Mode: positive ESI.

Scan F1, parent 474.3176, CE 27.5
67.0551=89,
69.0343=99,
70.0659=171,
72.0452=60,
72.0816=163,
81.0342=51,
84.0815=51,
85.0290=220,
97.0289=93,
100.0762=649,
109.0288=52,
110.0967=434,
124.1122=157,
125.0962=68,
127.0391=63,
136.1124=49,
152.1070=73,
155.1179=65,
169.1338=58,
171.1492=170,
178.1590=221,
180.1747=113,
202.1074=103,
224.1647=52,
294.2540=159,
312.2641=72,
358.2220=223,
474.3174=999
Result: Neutral losses: C6H10O5 to 312.2641, C6H12O6 to 294.2540. Low-mass fragments fit 171.1492 C9H19N2O+, 169.1338 C9H17N2O+, 155.1179 C8H15N2O+, 152.1070 C9H14NO+, 136.1124 C9H14N+, 127.0391 C6H7O3+, 125.0962 C8H13O+, 124.1122 C8H14N+, 110.0967 C7H12N+, 109.0288 C6H5O2+, 100.0762 C5H10NO+, 97.0289 C5H5O2+, 85.0290 C4H5O2+, 81.0342 C5H5O+. Candidate ion formulas, none certain: C23H44N3O7+, score 0.08. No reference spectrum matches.

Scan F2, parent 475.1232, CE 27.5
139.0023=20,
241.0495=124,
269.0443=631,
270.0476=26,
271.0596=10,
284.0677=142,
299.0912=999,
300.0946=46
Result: Tentatively COc1c(OC2OC(C(=O)O)C(O)C(O)C2O)cc(OC)c2c(=O)cc(-c3ccccc3)oc12 or a related isomer (C23H22O11, [M+H]+). Likely class: Flavonoids. Estimated probability 0.51.
Peaks: 299.0912 C17H15O5+; 284.0677 C16H12O5+•; 269.0443 C15H9O5+; 241.0495 C14H9O4+

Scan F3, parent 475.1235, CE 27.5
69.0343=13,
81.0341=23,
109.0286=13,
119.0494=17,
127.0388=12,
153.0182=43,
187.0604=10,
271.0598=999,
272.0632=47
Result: [M+H]+ of C23H22O11; probably Apigenin 7-O-(6''-O-acetylglucoside), CC(=O)OCC1OC(Oc2cc(O)c3c(=O)cc(-c4ccc(O)cc4)oc3c2)C(O)C(O)C1O or a near isomer. Likely class: Flavonoids. Estimated probability 0.72.
Peaks: 271.0598 C15H11O5+; 153.0182 C7H5O4+

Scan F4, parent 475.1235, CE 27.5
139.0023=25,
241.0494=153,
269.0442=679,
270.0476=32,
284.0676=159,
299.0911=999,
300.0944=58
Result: Tentatively COc1c(OC2OC(C(=O)O)C(O)C(O)C2O)cc(OC)c2c(=O)cc(-c3ccccc3)oc12 or a related isomer (C23H22O11, [M+H]+). Likely class: Flavonoids. Estimated probability 0.51.
Peaks: 299.0911 C17H15O5+; 284.0676 C16H12O5+•; 269.0442 C15H9O5+; 241.0494 C14H9O4+

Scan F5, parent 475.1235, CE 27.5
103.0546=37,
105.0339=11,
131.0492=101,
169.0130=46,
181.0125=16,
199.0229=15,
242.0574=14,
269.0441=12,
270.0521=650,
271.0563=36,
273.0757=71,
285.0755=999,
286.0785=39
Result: Tentatively COC(=O)C1OC(Oc2cc3oc(-c4ccccc4)cc(=O)c3c(O)c2OC)C(O)C(O)C1O or a related isomer (C23H22O11, [M+H]+). Likely class: Flavonoids. Estimated probability 0.52.
Peaks: 285.0755 C16H13O5+; 273.0757 C15H13O5+; 270.0521 C15H10O5+•; 169.0130 C7H5O5+; 131.0492 C9H7O+
Possible structures for C23H22O11 [M+H]+ (probability): COC(=O)C1OC(Oc2cc3oc(-c4ccccc4)cc(=O)c3c(O)c2OC)C(O)C(O)C1O 35%; something else 65%

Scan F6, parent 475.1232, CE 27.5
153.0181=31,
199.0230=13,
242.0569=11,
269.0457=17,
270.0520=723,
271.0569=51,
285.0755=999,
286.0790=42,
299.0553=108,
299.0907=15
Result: Tentatively COC(=O)C1OC(Oc2cc3oc(-c4ccccc4)cc(=O)c3c(O)c2OC)C(O)C(O)C1O or a related isomer (C23H22O11, [M+H]+). Likely class: Flavonoids. Estimated probability 0.52.
Peaks: 299.0553 C16H11O6+; 285.0755 C16H13O5+; 270.0520 C15H10O5+•
Possible structures for C23H22O11 [M+H]+ (probability): COC(=O)C1OC(Oc2cc3oc(-c4ccccc4)cc(=O)c3c(O)c2OC)C(O)C(O)C1O 35%; something else 65%

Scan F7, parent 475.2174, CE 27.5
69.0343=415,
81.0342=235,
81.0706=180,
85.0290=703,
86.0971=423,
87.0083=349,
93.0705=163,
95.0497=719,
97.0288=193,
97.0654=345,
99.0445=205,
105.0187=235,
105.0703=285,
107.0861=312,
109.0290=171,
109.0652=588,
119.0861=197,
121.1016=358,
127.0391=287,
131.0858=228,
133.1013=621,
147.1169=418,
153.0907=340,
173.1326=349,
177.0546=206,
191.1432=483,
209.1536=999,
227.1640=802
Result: Low-mass fragments fit 173.1326 C13H17+, 147.1169 C11H15+, 133.1013 C10H13+, 131.0858 C10H11+, 127.0391 C6H7O3+, 121.1016 C9H13+, 119.0861 C9H11+, 109.0652 C7H9O+, 109.0290 C6H5O2+, 107.0861 C8H11+, 105.0703 C8H9+, 105.0187 C3H5O4+, 99.0445 C5H7O2+, 97.0654 C6H9O+, 97.0288 C5H5O2+, 95.0497 C6H7O+, 93.0705 C7H9+, 87.0083 C3H3O3+, 86.0971 C5H12N+, 85.0290 C4H5O2+, 81.0342 C5H5O+. No formula scored well. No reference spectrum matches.

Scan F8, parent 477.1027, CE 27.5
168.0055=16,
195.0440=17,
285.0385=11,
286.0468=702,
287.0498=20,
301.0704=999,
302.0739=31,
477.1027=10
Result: Tentatively Chrysoeriol glucuronide, COc1cc(-c2cc(=O)c3c(O)cc(OC4OC(C(=O)O)C(O)C(O)C4O)cc3o2)ccc1O or a related isomer (C22H20O12, [M+H]+). Likely class: Flavonoids. Estimated probability 0.52.
Peaks: 477.1027 C22H21O12+ precursor; 301.0704 C16H13O6+; 286.0468 C15H10O6+•
Possible structures for C22H20O12 [M+H]+ (probability): Chrysoeriol glucuronide, COc1cc(-c2cc(=O)c3c(O)cc(OC4OC(C(=O)O)C(O)C(O)C4O)cc3o2)ccc1O 26%; Diosmetin 7-glucuronide, COc1ccc(-c2cc(=O)c3c(O)cc(OC4OC(C(=O)O)C(O)C(O)C4O)cc3o2)cc1O 17%; something else 57%

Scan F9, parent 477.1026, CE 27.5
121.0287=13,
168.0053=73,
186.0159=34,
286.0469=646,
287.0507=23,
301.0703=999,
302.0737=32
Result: Tentatively Chrysoeriol glucuronide, COc1cc(-c2cc(=O)c3c(O)cc(OC4OC(C(=O)O)C(O)C(O)C4O)cc3o2)ccc1O or a related isomer (C22H20O12, [M+H]+). Likely class: Flavonoids. Estimated probability 0.52.
Peaks: 301.0703 C16H13O6+; 286.0469 C15H10O6+•
Possible structures for C22H20O12 [M+H]+ (probability): Chrysoeriol glucuronide, COc1cc(-c2cc(=O)c3c(O)cc(OC4OC(C(=O)O)C(O)C(O)C4O)cc3o2)ccc1O 26%; Diosmetin 7-glucuronide, COc1ccc(-c2cc(=O)c3c(O)cc(OC4OC(C(=O)O)C(O)C(O)C4O)cc3o2)cc1O 17%; something else 57%

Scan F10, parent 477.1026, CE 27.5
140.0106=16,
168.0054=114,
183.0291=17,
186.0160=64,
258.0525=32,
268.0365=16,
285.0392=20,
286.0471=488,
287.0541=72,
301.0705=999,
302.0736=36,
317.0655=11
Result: Tentatively Chrysoeriol glucuronide, COc1cc(-c2cc(=O)c3c(O)cc(OC4OC(C(=O)O)C(O)C(O)C4O)cc3o2)ccc1O or a related isomer (C22H20O12, [M+H]+). Likely class: Flavonoids. Estimated probability 0.52.
Peaks: 301.0705 C16H13O6+; 286.0471 C15H10O6+•; 168.0054 C7H4O5+•
Possible structures for C22H20O12 [M+H]+ (probability): Chrysoeriol glucuronide, COc1cc(-c2cc(=O)c3c(O)cc(OC4OC(C(=O)O)C(O)C(O)C4O)cc3o2)ccc1O 26%; Diosmetin 7-glucuronide, COc1ccc(-c2cc(=O)c3c(O)cc(OC4OC(C(=O)O)C(O)C(O)C4O)cc3o2)cc1O 17%; something else 57%

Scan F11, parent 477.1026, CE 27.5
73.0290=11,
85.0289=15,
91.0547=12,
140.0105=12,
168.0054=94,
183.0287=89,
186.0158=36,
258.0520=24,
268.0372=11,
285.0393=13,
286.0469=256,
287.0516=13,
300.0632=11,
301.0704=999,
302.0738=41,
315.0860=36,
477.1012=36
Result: Tentatively Chrysoeriol glucuronide, COc1cc(-c2cc(=O)c3c(O)cc(OC4OC(C(=O)O)C(O)C(O)C4O)cc3o2)ccc1O or a related isomer (C22H20O12, [M+H]+). Likely class: Flavonoids. Estimated probability 0.52.
Peaks: 477.1012 C22H21O12+ precursor; 301.0704 C16H13O6+; 286.0469 C15H10O6+•; 183.0287 C8H7O5+
Possible structures for C22H20O12 [M+H]+ (probability): Chrysoeriol glucuronide, COc1cc(-c2cc(=O)c3c(O)cc(OC4OC(C(=O)O)C(O)C(O)C4O)cc3o2)ccc1O 26%; Diosmetin 7-glucuronide, COc1ccc(-c2cc(=O)c3c(O)cc(OC4OC(C(=O)O)C(O)C(O)C4O)cc3o2)cc1O 17%; something else 57%

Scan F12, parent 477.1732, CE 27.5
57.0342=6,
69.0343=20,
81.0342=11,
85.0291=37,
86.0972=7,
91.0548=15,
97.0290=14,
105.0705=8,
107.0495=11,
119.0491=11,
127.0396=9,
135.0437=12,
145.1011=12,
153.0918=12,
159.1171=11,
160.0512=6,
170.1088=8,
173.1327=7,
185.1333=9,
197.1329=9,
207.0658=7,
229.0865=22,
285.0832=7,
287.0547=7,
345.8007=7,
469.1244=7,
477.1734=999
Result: Low-mass fragments fit 173.1327 C13H17+, 159.1171 C12H15+, 145.1011 C11H13+, 127.0396 C6H7O3+, 107.0495 C7H7O+, 105.0705 C8H9+, 97.0290 C5H5O2+, 91.0548 C7H7+, 81.0342 C5H5O+. No formula scored well. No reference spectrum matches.

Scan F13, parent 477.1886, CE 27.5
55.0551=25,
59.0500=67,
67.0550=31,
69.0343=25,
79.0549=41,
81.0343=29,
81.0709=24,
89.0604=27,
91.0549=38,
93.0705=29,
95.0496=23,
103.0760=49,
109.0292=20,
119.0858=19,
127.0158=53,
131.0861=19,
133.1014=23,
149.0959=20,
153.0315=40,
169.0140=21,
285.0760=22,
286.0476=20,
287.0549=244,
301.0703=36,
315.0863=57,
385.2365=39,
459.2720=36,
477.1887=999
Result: Low-mass fragments fit 149.0959 C10H13O+, 133.1014 C10H13+, 131.0861 C10H11+, 119.0858 C9H11+, 103.0760 C5H11O2+, 95.0496 C6H7O+, 93.0705 C7H9+, 91.0549 C7H7+, 79.0549 C6H7+. Candidate ion formulas, none certain: C26H30NaO7+, score 0.30. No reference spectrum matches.

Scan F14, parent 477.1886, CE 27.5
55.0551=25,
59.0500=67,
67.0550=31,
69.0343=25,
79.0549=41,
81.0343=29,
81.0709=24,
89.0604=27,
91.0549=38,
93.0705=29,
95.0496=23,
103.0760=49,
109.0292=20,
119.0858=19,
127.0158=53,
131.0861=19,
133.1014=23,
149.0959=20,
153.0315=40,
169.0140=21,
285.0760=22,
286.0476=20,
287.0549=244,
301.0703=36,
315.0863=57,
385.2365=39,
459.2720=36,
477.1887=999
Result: Low-mass fragments fit 149.0959 C10H13O+, 133.1014 C10H13+, 131.0861 C10H11+, 119.0858 C9H11+, 103.0760 C5H11O2+, 95.0496 C6H7O+, 93.0705 C7H9+, 91.0549 C7H7+, 79.0549 C6H7+. Candidate ion formulas, none certain: C26H30NaO7+, score 0.30. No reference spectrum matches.

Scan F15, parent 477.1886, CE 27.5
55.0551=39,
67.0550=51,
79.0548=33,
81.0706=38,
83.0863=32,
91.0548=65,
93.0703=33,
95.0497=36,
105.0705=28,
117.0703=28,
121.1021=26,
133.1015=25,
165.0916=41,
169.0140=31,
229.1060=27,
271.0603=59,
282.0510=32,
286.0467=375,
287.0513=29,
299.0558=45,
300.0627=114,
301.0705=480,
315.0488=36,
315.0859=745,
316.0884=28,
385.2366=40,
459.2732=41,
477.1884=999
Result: Low-mass fragments fit 165.0916 C10H13O2+, 91.0548 C7H7+, 81.0706 C6H9+. Candidate ion formulas, none certain: C26H30NaO7+, score 0.46. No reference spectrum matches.

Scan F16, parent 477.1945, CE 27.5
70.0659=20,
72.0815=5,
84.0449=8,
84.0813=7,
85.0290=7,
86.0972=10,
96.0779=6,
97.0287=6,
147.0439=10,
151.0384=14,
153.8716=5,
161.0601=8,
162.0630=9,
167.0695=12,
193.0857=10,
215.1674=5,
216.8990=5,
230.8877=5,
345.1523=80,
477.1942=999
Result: Neutral losses: C5H8O4 to 345.1523. Low-mass fragments fit 97.0287 C5H5O2+, 85.0290 C4H5O2+, 84.0813 C5H10N+, 84.0449 C4H6NO+. No formula scored well. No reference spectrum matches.

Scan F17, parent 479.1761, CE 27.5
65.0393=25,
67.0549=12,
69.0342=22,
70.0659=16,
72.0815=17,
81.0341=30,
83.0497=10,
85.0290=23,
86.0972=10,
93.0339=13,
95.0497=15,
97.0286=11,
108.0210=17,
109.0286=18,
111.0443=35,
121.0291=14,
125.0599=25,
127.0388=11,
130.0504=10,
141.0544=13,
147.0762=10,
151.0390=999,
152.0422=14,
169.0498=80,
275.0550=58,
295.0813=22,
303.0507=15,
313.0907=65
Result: Likely formula C20H30O13 ([M+H]+, ion C20H31O13+). Estimated probability 0.84.
Peaks: 169.0498 C8H9O4+; 151.0390 C8H7O3+

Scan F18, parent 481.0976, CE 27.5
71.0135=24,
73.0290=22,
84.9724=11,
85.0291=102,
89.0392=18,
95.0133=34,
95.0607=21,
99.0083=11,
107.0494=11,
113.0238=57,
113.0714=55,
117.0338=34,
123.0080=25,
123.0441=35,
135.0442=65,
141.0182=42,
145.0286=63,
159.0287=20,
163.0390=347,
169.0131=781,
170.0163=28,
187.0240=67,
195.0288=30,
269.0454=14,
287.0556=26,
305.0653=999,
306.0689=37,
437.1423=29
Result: Tentatively O=C1CC(c2ccc(O)c(O)c2)Oc2cc(OC3OC(C(=O)O)C(O)C(O)C3O)c(O)c(O)c21 or a related isomer (C21H20O13, [M+H]+). Likely class: Flavonoids. Estimated probability 0.52.
Peaks: 305.0653 C15H13O7+; 187.0240 C7H7O6+; 169.0131 C7H5O5+; 163.0390 C9H7O3+; 145.0286 C9H5O2+; 141.0182 C6H5O4+; 135.0442 C8H7O2+; 113.0238 C5H5O3+; 85.0291 C4H5O2+

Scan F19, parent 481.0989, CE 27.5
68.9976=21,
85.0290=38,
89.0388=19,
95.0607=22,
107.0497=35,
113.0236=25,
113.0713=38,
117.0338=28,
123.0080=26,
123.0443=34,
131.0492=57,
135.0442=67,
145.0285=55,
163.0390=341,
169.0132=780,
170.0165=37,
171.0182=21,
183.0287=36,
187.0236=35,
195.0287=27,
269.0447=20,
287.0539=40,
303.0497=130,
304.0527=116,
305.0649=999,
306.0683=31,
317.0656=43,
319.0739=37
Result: Tentatively O=C1CC(c2ccc(O)c(O)c2)Oc2cc(OC3OC(C(=O)O)C(O)C(O)C3O)c(O)c(O)c21 or a related isomer (C21H20O13, [M+H]+). Likely class: Flavonoids. Estimated probability 0.52.
Peaks: 317.0656 C16H13O7+; 305.0649 C15H13O7+; 303.0497 C15H11O7+; 169.0132 C7H5O5+; 163.0390 C9H7O3+; 145.0285 C9H5O2+; 135.0442 C8H7O2+; 131.0492 C9H7O+

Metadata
Study organism: Scutellaria barbata
Mass spectrometer: Q Exactive
Project: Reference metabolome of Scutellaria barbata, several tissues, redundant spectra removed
